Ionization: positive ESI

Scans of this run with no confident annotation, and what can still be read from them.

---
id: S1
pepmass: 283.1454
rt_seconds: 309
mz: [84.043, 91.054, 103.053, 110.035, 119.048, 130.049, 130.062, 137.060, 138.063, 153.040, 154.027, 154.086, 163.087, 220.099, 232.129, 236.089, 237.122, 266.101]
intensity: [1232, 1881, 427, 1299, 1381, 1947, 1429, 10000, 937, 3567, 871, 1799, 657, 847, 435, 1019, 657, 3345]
C17H19N2O2+; most likely C17H18N2O2 as [M+H]+. No structure assigned. This scan alone may not settle the call. (p = 0.76).
Annotated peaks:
m/z 163.087 C9H11N2O+ (loss of C8H8O)
m/z 154.086 C8H12NO2+ (loss of C9H7N)
m/z 137.060 C8H9O2+ (loss of C9H10N2)
m/z 119.048 C8H7O+ (loss of C9H12N2O)
m/z 103.053 C8H7+ (loss of C9H12N2O2)
m/z 91.054 C7H7+ (loss of C10H12N2O2)
m/z 84.043 C4H6NO+ (loss of C13H13NO)

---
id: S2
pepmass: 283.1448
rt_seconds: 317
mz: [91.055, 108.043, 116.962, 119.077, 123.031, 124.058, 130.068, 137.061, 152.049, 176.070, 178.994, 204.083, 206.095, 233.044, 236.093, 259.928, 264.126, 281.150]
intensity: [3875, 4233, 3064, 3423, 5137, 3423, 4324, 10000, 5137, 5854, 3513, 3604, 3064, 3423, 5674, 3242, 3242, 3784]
C17H19N2O2+; most likely C17H18N2O2 as [M+H]+. No structure assigned. This scan alone may not settle the call. (p = 0.73).
Annotated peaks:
m/z 206.095 C15H12N+ (loss of C2H7NO2)
m/z 204.083 C15H10N+ (loss of C2H9NO2)
m/z 176.070 C10H10NO2+ (loss of C7H9N)
m/z 152.049 C11H6N+ (loss of C6H13NO2)
m/z 137.061 C8H9O2+ (loss of C9H10N2)
m/z 108.043 C6H6NO+ (loss of C11H13NO)
m/z 91.055 C7H7+ (loss of C10H12N2O2)

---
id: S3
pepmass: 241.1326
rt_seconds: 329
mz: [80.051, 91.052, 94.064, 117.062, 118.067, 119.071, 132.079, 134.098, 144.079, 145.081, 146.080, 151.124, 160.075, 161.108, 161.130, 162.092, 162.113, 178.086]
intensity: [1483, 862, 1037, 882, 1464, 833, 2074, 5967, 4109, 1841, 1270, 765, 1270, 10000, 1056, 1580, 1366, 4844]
By mass alone: 151.124 C9H15N2+, 80.051 C5H6N+. Candidate ion formulas, none certain: C10H17N4O3+ (score 0.17, explains 92%).

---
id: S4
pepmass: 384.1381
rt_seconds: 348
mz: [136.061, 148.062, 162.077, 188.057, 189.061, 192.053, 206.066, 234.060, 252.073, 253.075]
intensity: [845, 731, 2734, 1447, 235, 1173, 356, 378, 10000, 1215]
No confident match or formula.

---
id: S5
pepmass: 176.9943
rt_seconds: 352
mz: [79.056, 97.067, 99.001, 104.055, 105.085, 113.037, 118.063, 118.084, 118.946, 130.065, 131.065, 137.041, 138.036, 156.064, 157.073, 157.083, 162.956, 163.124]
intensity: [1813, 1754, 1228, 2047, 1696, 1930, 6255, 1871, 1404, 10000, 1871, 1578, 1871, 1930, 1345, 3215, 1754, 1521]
No confident match or formula.

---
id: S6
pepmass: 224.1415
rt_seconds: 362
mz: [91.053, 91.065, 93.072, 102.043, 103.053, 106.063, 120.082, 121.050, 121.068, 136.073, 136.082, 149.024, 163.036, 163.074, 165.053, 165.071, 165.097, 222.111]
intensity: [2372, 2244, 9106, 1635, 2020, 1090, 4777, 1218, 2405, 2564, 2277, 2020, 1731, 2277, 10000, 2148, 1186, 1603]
By mass alone: 93.072 C7H9+. Candidate ion formulas, none certain: C11H18N3O2+ (score 0.13, explains 49%).

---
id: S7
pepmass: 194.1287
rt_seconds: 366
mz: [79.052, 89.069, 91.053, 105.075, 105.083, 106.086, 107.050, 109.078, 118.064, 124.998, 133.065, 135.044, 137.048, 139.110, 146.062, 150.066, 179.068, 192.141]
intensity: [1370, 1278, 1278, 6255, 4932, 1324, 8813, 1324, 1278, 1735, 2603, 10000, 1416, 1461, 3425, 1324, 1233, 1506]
Best ion formula, uncertain: C10H16N3O+. This spectrum alone may not be enough to confirm it.

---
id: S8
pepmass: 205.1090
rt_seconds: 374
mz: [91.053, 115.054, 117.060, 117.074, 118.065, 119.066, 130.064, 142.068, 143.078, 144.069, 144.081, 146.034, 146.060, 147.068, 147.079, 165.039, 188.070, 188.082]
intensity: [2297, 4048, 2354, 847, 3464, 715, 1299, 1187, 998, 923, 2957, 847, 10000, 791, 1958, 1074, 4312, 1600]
Reads as calcium adduct ion (CaC6H19N3O2+). This scan alone may not settle the call. (p = 0.55)
